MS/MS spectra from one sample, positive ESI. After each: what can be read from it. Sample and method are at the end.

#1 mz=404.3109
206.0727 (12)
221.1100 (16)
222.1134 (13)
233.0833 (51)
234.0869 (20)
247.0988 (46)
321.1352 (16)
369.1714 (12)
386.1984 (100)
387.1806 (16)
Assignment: Unknown. Eluted at 374 s.

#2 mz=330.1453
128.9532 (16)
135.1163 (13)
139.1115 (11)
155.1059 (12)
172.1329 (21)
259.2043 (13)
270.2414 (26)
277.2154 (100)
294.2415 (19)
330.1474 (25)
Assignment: Fragments with one fitting formula: 172.1329 C9H18NO2+, 139.1115 C9H15O+, 135.1163 C10H15+. Eluted at 337 s.

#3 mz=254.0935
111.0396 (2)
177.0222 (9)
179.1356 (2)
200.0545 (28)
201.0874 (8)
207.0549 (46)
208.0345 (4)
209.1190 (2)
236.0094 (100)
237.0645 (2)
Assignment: Ion formula C13H17ClNO2+; adduct and structure open. This scan alone may not settle the call. Much of the strong signal is not assigned to this ion. Eluted at 374 s.

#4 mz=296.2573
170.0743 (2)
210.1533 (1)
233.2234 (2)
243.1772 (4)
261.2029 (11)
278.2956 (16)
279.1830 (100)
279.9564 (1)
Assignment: Tentative composition C18H34NO2+. Much of the strong signal is not assigned to this ion. Eluted at 380 s.

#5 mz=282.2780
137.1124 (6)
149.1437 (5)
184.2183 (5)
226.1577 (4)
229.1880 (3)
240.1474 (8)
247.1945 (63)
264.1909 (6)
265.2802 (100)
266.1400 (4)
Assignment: Tentative composition C18H36NO+. Much of the strong signal is not assigned to this ion. Eluted at 359 s.

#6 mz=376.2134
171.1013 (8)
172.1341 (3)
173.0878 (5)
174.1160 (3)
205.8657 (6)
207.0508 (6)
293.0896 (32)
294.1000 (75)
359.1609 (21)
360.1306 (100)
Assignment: Tentative composition C21H31ClN3O+. This scan alone may not settle the call. Much of the strong signal is not assigned to this ion. Eluted at 358 s.

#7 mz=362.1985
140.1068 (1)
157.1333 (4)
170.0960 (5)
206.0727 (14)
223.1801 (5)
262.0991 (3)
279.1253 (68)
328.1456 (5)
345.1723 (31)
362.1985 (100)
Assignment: Neutral losses: NH3 to 345.1723. Formula candidates: C20H29ClN3O+ 0.57. If right, neutral C20H28ClN3O, [M+H]+. Under C20H29ClN3O+: fragments: 345.1723 C20H26ClN2O+, 279.1253 C15H20ClN2O+, 262.0991 C15H17ClNO+, 223.1801 C13H23N2O+, 206.0727 C12H13ClN+, 170.0960 C12H12N+, 157.1333 C8H17N2O+. Eluted at 327 s.

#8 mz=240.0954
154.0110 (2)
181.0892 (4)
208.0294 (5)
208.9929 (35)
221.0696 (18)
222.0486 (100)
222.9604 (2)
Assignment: Tentative composition C13H17ClNO+. What was isolated is the M+2 isotope of that ion. Eluted at 379 s.

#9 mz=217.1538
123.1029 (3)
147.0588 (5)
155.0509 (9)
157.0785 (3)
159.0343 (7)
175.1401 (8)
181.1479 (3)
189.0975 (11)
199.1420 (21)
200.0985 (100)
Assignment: Tentative composition C10H21N2O3+. This scan alone may not settle the call. Much of the strong signal is not assigned to this ion. Eluted at 339 s.

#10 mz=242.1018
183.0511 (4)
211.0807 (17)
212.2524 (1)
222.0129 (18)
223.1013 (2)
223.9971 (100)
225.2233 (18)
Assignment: Tentative composition C11H16NO5+. This scan alone may not settle the call. Much of the strong signal is not assigned to this ion. Eluted at 394 s.

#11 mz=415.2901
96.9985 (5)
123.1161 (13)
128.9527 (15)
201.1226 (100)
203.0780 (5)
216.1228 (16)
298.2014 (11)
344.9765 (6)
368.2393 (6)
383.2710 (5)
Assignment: Fragments with one fitting formula: 123.1161 C9H15+. Formula candidates: C20H39N4O5+ 0.36. Eluted at 332 s.

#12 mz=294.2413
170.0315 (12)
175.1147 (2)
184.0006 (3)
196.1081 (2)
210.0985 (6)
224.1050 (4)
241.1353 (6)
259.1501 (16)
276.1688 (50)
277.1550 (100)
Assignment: Tentative composition C18H32NO2+. Much of the strong signal is not assigned to this ion. Eluted at 388 s.

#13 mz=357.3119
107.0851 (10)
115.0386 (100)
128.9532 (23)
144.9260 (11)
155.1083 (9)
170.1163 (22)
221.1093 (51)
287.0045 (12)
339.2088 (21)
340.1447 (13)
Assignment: Fragments with one fitting formula: 115.0386 C5H7O3+, 107.0851 C8H11+. Eluted at 311 s.

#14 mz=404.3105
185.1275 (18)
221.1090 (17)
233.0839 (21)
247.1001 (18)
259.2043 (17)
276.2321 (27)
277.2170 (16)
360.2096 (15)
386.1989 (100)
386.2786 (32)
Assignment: Unknown. Eluted at 308 s.

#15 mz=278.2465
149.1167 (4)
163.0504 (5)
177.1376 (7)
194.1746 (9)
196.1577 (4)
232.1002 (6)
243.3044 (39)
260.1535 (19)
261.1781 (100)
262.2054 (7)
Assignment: Ion formula C18H32NO+; adduct and structure open. This scan alone may not settle the call. Much of the strong signal is not assigned to this ion. Eluted at 368 s.

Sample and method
Source: Mus musculus
Acquired on: LTQ Orbitrap Velos
Study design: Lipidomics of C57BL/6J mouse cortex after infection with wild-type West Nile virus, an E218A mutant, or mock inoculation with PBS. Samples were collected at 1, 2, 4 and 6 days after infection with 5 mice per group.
This injection: time: 4 days; material: brain cortex; strain: C57BL/6J; method: LC-MS/MS lipidomics, positive mode, C18 150 mm; extract: MPLEx chloroform/methanol, lipid phase; treatment: wild-type West Nile virus
Title: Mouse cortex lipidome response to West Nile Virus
Tags: omics, lipidomics, WNV
